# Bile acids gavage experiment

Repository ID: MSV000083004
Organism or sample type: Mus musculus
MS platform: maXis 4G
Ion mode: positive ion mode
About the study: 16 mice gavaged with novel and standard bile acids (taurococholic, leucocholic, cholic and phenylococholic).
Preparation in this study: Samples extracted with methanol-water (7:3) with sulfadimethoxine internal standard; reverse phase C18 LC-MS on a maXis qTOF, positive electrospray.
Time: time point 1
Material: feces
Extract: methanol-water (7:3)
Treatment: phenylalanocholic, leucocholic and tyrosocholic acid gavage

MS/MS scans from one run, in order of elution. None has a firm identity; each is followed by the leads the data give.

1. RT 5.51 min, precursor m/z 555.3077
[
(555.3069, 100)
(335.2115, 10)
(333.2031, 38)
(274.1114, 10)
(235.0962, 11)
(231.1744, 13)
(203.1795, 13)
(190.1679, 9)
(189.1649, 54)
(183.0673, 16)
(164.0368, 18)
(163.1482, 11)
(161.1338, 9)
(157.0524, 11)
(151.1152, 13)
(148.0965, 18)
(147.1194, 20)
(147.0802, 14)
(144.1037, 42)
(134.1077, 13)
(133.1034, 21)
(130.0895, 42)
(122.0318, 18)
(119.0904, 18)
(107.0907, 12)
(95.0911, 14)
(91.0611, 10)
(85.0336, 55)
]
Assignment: By mass alone: 163.1482 C12H19+, 161.1338 C12H17+, 148.0965 C6H14NO3+.

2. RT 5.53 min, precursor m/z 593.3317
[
(591.3141, 3)
(468.2472, 7) <C26H34N3O5+>
(462.2650, 12) <C29H36NO4+>
(352.1598, 2)
(344.1743, 4)
(343.1620, 5) <C14H23N4O6+>
(337.2522, 8) <C24H33O+>
(335.2292, 2)
(319.2391, 3)
(304.1746, 5)
(303.1686, 25)
(227.1405, 3)
(208.0663, 3)
(181.1081, 13)
(180.1032, 100) <C10H14NO2+>
(124.0774, 4)
]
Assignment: [M+H]+ of C33H44N4O6; best candidate, uncertain: Urobilinogen, CCC1=C(C)C(Cc2[nH]c(Cc3[nH]c(CC4NC(=O)C(C)=C4CC)c(C)c3CCC(=O)O)c(CCC(=O)O)c2C)NC1=O. Likely class: Tetrapyrroles and derivatives. Estimated probability 0.61.
Structure candidates for C33H44N4O6 [M+H]+, most likely first: Urobilinogen, CCC1=C(C)C(Cc2[nH]c(Cc3[nH]c(CC4NC(=O)C(C)=C4CC)c(C)c3CCC(=O)O)c(CCC(=O)O)c2C)NC1=O (61%); CCC1=C(C)C(Cc2[nH]c(Cc3[nH]c(CC4NC(=O)C(CC)=C4C)c(C)c3CCC(=O)O)c(CCC(=O)O)c2C)NC1=O (6%); something else (33%)

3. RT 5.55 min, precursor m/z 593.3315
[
(468.2473, 7) <C26H34N3O5+>
(462.2663, 2)
(344.1714, 8)
(343.1634, 10)
(304.1724, 8)
(303.1693, 39) <C17H23N2O3+>
(181.1064, 12)
(180.1030, 100) <C10H14NO2+>
(124.0789, 6)
]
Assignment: [M+H]+ of C33H44N4O6; best candidate, uncertain: Urobilinogen, CCC1=C(C)C(Cc2[nH]c(Cc3[nH]c(CC4NC(=O)C(C)=C4CC)c(C)c3CCC(=O)O)c(CCC(=O)O)c2C)NC1=O. Likely class: Tetrapyrroles and derivatives. Estimated probability 0.65.
Structure candidates for C33H44N4O6 [M+H]+, most likely first: Urobilinogen, CCC1=C(C)C(Cc2[nH]c(Cc3[nH]c(CC4NC(=O)C(C)=C4CC)c(C)c3CCC(=O)O)c(CCC(=O)O)c2C)NC1=O (65%); CCC1=C(C)C(Cc2[nH]c(Cc3[nH]c(CC4NC(=O)C(CC)=C4C)c(C)c3CCC(=O)O)c(CCC(=O)O)c2C)NC1=O (6%); something else (29%)

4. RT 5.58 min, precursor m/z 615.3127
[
(615.3141, 20) <precursor>
(502.2557, 2)
(491.2324, 2)
(490.2334, 6)
(484.2455, 2)
(465.2505, 2)
(462.2687, 4)
(367.1621, 3)
(357.2784, 3)
(327.1592, 2)
(326.1535, 10)
(325.1507, 51)
(315.1648, 5)
(314.1541, 15)
(313.1510, 100)
(281.1604, 5)
(203.0876, 6)
(202.0838, 49)
(190.0881, 3)
(180.1036, 4) <C10H14NO2+>
(146.0620, 3)
]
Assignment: [M+Na]+ of C33H44N4O6, probably Urobilinogen, CCC1=C(C)C(Cc2[nH]c(Cc3[nH]c(CC4NC(=O)C(C)=C4CC)c(C)c3CCC(=O)O)c(CCC(=O)O)c2C)NC1=O. Likely class: Tetrapyrroles and derivatives. Estimated probability 0.71.
Structure candidates for C33H44N4O6 [M+Na]+, most likely first: Urobilinogen, CCC1=C(C)C(Cc2[nH]c(Cc3[nH]c(CC4NC(=O)C(C)=C4CC)c(C)c3CCC(=O)O)c(CCC(=O)O)c2C)NC1=O (71%); CCC1=C(C)C(Cc2[nH]c(Cc3[nH]c(CC4NC(=O)C(CC)=C4C)c(C)c3CCC(=O)O)c(CCC(=O)O)c2C)NC1=O (8%); something else (21%)

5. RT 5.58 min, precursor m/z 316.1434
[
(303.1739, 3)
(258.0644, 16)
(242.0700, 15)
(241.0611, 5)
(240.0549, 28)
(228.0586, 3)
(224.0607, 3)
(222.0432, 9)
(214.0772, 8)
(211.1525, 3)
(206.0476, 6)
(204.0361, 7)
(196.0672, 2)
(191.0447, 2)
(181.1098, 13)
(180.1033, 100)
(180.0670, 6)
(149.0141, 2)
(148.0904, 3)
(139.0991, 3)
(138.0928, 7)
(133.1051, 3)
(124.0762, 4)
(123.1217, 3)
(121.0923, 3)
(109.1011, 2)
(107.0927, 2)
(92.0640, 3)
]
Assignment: Tentative formulas, best first: C17H19FN3O2+ (50% of fragment height).

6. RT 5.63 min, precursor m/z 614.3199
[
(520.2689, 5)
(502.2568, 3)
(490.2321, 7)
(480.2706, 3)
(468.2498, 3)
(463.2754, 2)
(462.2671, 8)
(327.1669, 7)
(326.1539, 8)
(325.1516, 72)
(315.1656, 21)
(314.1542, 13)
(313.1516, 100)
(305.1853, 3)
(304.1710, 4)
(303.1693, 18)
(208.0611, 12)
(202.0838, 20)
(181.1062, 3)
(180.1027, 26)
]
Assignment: Tentative formulas, best first: C34H49NO7P+ (100% of fragment height).

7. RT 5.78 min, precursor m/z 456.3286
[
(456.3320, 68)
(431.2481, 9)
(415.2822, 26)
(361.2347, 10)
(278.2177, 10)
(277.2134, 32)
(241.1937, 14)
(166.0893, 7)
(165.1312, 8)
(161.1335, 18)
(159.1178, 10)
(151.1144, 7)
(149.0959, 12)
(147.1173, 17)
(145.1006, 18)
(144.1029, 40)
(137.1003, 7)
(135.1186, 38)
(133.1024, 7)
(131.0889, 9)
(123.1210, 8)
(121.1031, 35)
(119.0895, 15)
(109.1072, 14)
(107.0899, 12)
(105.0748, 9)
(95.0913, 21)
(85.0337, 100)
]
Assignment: Tentative composition C25H46NO6+. This scan alone may not settle the call. Much of the strong signal is not assigned to this ion.

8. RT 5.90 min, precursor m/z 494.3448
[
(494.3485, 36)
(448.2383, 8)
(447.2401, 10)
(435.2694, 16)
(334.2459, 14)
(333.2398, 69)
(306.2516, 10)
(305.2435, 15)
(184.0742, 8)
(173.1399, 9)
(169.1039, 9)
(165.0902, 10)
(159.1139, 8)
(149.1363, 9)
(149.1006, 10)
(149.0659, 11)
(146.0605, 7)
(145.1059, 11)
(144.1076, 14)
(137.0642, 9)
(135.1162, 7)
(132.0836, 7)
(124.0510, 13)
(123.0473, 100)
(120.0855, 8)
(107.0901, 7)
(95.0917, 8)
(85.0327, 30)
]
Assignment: Tentative composition C28H48NO6+. This scan alone may not settle the call. Much of the strong signal is not assigned to this ion.
